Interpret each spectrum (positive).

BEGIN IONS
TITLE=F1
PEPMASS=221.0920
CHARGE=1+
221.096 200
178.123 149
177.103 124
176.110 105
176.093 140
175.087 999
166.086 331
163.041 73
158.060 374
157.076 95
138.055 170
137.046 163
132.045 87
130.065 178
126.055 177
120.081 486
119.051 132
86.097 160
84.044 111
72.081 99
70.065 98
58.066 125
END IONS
Tentatively Oxindolylalanine, NC(CC1C(=O)Nc2ccccc21)C(=O)O (C11H12N2O3, [M+H]+). Observed at 1.2 min.
Possible structures for C11H12N2O3 [M+H]+ (probability): Oxindolylalanine, NC(CC1C(=O)Nc2ccccc21)C(=O)O (0.56); 5-hydroxy-l-tryptophan, NC(Cc1c[nH]c2ccc(O)cc12)C(=O)O (0.04); N=CC(=O)NC(Cc1ccccc1)C(=O)O (in silico) (0.03); something else (0.37)
Assigned peaks: 58.066: C3H8N+; 70.065: C4H8N+; 84.044: C4H6NO+; 120.081: C8H10N+; 126.055: C6H8NO2+ (loss of C5H5NO); 130.065: C9H8N+ (loss of C2H5NO3); 132.045: C8H6NO+ (loss of C3H7NO2); 138.055: C7H8NO2+ (loss of C4H5NO); 157.076: C10H9N2+ (loss of CH2O2 + H2O); 158.060: C10H8NO+ (loss of CH5NO2); 166.086: C9H12NO2+ (loss of C2HNO); 175.087: C10H11N2O+ (loss of CH2O2); 177.103: C10H13N2O+ (loss of CO2)

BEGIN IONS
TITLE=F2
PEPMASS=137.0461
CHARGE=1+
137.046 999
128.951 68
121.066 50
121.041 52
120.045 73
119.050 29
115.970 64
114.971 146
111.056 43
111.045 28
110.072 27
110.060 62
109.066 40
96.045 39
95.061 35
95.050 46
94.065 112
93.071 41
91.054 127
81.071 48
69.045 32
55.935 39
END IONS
Ion C5H5N4O+, likely [M+H]+ of C5H4N4O; structure open. Observed at 1.2 min.

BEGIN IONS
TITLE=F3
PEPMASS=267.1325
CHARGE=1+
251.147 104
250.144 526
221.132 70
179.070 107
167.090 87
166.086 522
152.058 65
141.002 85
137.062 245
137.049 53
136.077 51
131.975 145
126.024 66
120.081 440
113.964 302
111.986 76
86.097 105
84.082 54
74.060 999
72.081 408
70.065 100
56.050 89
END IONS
[M+H]+ of C13H18N2O4; a weak lead is H-Thr-Phe-OH, CC(O)C(N)C(=O)NC(Cc1ccccc1)C(=O)O or something close to it. Observed at 1.2 min.
Possible structures for C13H18N2O4 [M+H]+ (probability): H-Thr-Phe-OH, CC(O)C(N)C(=O)NC(Cc1ccccc1)C(=O)O (0.29); something else (0.71)
Assigned peaks: 56.050: C3H6N+; 70.065: C4H8N+; 72.081: C4H10N+; 74.060: C3H8NO+; 84.082: C5H10N+; 86.097: C5H12N+; 120.081: C8H10N+; 166.086: C9H12NO2+; 179.070: C10H11O3+ (loss of C3H8N2O)

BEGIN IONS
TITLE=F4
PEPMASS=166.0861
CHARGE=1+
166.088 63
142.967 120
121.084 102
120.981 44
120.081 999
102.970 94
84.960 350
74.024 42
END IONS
Likely Phenylalanine, NC(Cc1ccccc1)C(=O)O (C9H11NO2, [M+H]+). Observed at 1.2 min.
Possible structures for C9H11NO2 [M+H]+ (probability): Phenylalanine, NC(Cc1ccccc1)C(=O)O (0.82); something else (0.18)
Assigned peaks: 74.024: C2H4NO2+ (loss of C7H8); 120.081: C8H10N+ phenylalanine immonium; 166.088: C9H12NO2+ precursor

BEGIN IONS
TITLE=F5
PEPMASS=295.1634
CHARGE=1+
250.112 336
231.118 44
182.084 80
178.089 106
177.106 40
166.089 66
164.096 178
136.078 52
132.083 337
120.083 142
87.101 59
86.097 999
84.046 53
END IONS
[M+H]+ of C15H22N2O4; a weak lead is H-Leu-Tyr-OH, CC(C)CC(N)C(=O)NC(Cc1ccc(O)cc1)C(=O)O or something close to it. This scan alone may not settle the call. Observed at 1.2 min.
Possible structures for C15H22N2O4 [M+H]+ (probability): H-Leu-Tyr-OH, CC(C)CC(N)C(=O)NC(Cc1ccc(O)cc1)C(=O)O (0.41); Ile-Tyr, CCC(C)C(N)C(=O)NC(Cc1ccc(O)cc1)C(=O)O (0.07); something else (0.52)
Assigned peaks: 84.046: C4H6NO+; 86.097: C5H12N+; 164.096: C9H12N2O+•

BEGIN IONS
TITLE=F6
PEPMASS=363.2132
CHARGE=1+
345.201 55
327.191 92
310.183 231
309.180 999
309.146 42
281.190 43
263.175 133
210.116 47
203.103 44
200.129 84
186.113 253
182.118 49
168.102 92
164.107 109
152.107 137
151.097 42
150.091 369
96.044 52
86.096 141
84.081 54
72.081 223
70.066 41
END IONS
Ion C16H31N2O7+, likely [M+H]+ of C16H30N2O7; structure open. Observed at 1.3 min.
Assigned peaks: 70.066: C4H8N+; 72.081: C4H10N+; 84.081: C5H10N+; 86.096: C5H12N+; 96.044: C5H6NO+; 150.091: C9H12NO+; 152.107: C9H14NO+; 164.107: C10H14NO+; 168.102: C9H14NO2+; 182.118: C10H16NO2+; 186.113: C9H16NO3+; 200.129: C10H18NO3+; 203.103: C8H15N2O4+; 263.175: C15H23N2O2+; 309.180: C16H25N2O4+ (loss of 3 H2O); 327.191: C16H27N2O5+ (loss of 2 H2O); 345.201: C16H29N2O6+ (loss of H2O)

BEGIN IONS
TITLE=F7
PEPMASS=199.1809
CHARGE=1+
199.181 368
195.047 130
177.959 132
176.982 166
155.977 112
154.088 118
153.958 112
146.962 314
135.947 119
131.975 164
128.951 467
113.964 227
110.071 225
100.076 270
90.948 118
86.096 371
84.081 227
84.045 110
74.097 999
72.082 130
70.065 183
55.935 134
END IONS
Ion C11H23N2O+, likely [M+H]+ of C11H22N2O; structure open. Observed at 1.3 min.

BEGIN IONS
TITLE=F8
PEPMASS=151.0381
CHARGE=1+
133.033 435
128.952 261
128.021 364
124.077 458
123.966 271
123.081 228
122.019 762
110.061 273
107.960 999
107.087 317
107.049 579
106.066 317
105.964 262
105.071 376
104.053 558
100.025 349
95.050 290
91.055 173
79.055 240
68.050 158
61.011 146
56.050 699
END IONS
Best ion formula, uncertain: C8H7O3+. This scan alone may not settle the call. Some main peaks are unassigned, so the spectrum may be mixed. Observed at 1.3 min.

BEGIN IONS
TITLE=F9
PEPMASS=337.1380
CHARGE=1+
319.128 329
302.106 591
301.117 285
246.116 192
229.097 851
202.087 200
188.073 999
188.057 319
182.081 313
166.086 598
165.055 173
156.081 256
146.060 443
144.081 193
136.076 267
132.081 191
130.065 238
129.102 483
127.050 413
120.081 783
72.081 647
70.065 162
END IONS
Ion C16H21N2O6+, likely [M+H]+ of C16H20N2O6; structure open. Likely class: Carboxylic acids and derivatives. This scan alone may not settle the call. Observed at 1.3 min.
Assigned peaks: 70.065: C4H8N+; 72.081: C4H10N+; 120.081: C8H10N+; 127.050: C5H7N2O2+; 129.102: C6H13N2O+; 130.065: C9H8N+; 132.081: C9H10N+; 136.076: C8H10NO+; 144.081: C10H10N+; 146.060: C9H8NO+; 156.081: C11H10N+; 165.055: C9H9O3+; 166.086: C9H12NO2+; 182.081: C9H12NO3+; 188.057: C10H8N2O2+•; 202.087: C12H12NO2+; 229.097: C13H13N2O2+; 301.117: C16H17N2O4+ (loss of 2 H2O); 319.128: C16H19N2O5+ (loss of H2O)

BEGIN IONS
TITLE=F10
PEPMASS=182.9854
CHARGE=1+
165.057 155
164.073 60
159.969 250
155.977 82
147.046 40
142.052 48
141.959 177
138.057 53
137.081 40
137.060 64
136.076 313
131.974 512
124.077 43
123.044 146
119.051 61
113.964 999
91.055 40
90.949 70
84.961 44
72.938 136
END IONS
Probably not a sample metabolite as such: iron adduct ion, FeC5H7N2O2+. Observed at 1.3 min.

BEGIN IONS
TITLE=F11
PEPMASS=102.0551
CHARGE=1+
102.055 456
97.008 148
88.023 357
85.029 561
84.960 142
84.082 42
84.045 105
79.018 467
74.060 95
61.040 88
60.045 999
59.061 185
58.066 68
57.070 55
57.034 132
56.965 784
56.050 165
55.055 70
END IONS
Composition C4H8NO2+; not identified further. Observed at 1.3 min.

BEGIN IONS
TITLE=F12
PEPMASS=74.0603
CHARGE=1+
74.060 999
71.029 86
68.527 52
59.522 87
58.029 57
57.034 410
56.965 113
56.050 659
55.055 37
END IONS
Composition C3H8NO+; not identified further. Possibly formed in the source. Observed at 1.3 min.
Assigned peaks: 56.050: C3H6N+ (loss of H2O); 57.034: C3H5O+ (loss of NH3); 58.029: C2H4NO+ (loss of CH4); 74.060: C3H8NO+ precursor

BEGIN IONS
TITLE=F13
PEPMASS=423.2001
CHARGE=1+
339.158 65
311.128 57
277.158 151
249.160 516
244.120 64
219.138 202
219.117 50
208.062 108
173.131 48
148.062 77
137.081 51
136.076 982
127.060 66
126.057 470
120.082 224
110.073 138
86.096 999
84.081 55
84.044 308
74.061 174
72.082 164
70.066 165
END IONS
By mass alone: 86.096 C5H12N+, 84.081 C5H10N+, 84.044 C4H6NO+, 74.061 C3H8NO+, 72.082 C4H10N+, 70.066 C4H8N+. Commonly read as 86.096 (leucine or isoleucine immonium), 84.044 (glutamate or glutamine fragment), 70.066 (proline immonium), though other structures fit. Observed at 1.3 min.

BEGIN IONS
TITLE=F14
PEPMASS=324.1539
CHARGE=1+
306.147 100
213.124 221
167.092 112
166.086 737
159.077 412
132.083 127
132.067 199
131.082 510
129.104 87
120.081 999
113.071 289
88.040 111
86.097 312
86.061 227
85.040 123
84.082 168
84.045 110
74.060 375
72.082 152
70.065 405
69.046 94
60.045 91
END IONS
[M+H]+ of C15H21N3O5; a weak lead is Gly-Thr-Phe, CC(O)C(NC(=O)CN)C(=O)NC(Cc1ccccc1)C(=O)O or something close to it. Likely class: Carboxylic acids and derivatives. Observed at 1.3 min.
Possible structures for C15H21N3O5 [M+H]+ (probability): Gly-Thr-Phe, CC(O)C(NC(=O)CN)C(=O)NC(Cc1ccccc1)C(=O)O (0.62); Thr-Gly-Phe, CC(O)C(N)C(=O)NCC(=O)NC(Cc1ccccc1)C(=O)O (0.05); something else (0.33)
Assigned peaks: 60.045: C2H6NO+; 69.046: C3H5N2+; 70.065: C4H8N+; 72.082: C4H10N+; 74.060: C3H8NO+; 84.045: C4H6NO+; 84.082: C5H10N+; 85.040: C3H5N2O+; 86.061: C4H8NO+; 86.097: C5H12N+; 88.040: C3H6NO2+; 113.071: C5H9N2O+; 120.081: C8H10N+; 131.082: C5H11N2O2+; 132.067: C8H8N2+•; 159.077: C6H11N2O3+; 166.086: C9H12NO2+; 213.124: C10H17N2O3+; 306.147: C15H20N3O4+ (loss of H2O)

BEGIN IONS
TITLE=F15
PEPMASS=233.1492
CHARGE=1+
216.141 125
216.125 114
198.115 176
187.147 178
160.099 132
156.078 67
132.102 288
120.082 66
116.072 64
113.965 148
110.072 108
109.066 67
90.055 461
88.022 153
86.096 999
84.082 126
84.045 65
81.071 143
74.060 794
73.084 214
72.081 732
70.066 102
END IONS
Likely Thr-Ile, CCC(C)C(NC(=O)C(N)C(C)O)C(=O)O or a close isomer (C10H20N2O4, [M+H]+). Likely class: Carboxylic acids and derivatives. Observed at 1.3 min.
Possible structures for C10H20N2O4 [M+H]+ (probability): Threonylleucine, CC(C)CC(NC(=O)C(N)C(C)O)C(=O)O (0.12); Thr-Ile, CCC(C)C(NC(=O)C(N)C(C)O)C(=O)O (0.08); something else (0.80)
Assigned peaks: 70.066: C4H8N+; 72.081: C4H10N+; 74.060: C3H8NO+; 81.071: C6H9+; 84.045: C4H6NO+; 84.082: C5H10N+; 86.096: C5H12N+; 90.055: C3H8NO2+; 109.066: C7H9O+; 120.082: C8H10N+; 132.102: C6H14NO2+; 160.099: C10H12N2+•; 216.125: C10H18NO4+ (loss of NH3)

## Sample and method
Organism or sample type: Mus musculus
MS platform: Q-Exactive
Preparation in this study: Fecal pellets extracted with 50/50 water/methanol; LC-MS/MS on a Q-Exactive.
This injection: extract: 50/50 water/methanol; time: collection 10; cage: 5; setting: In chamber; material: feces; latitude and longitude as deposited: 32.84 N, 117.26 W; genotype: LDLR knockout; treatment: intermittent hypoxia (IHH); medium: high-fat diet; dose: 6 weeks
Study: Mouse Fecal Metabolites
Keywords: Mouse, Fecal, Feces
